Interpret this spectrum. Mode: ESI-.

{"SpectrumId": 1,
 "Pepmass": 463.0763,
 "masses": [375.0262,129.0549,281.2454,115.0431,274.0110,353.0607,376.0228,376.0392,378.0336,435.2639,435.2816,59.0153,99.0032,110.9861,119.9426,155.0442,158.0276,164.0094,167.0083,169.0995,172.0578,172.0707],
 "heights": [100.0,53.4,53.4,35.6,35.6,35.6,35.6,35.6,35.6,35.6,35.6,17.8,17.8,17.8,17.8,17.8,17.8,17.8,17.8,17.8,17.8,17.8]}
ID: Low-mass fragments fit 172.0707 C6H10N3O3-, 59.0153 C2H3O2-. The spectrum may be mixed. tR 1.6 min.

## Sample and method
Source: Homo sapiens
MS platform: ABI Sciex 6600 TripleTOF
Sample metadata: genotype: circLARP2 knockout; strain: PLC/PRF/5 (PLC) hepatocellular carcinoma cell line; material: Cultured cells; chromatography: HILIC; ACQUITY UPLC BEH Amide (100 x 2.1mm,1.7um)
Data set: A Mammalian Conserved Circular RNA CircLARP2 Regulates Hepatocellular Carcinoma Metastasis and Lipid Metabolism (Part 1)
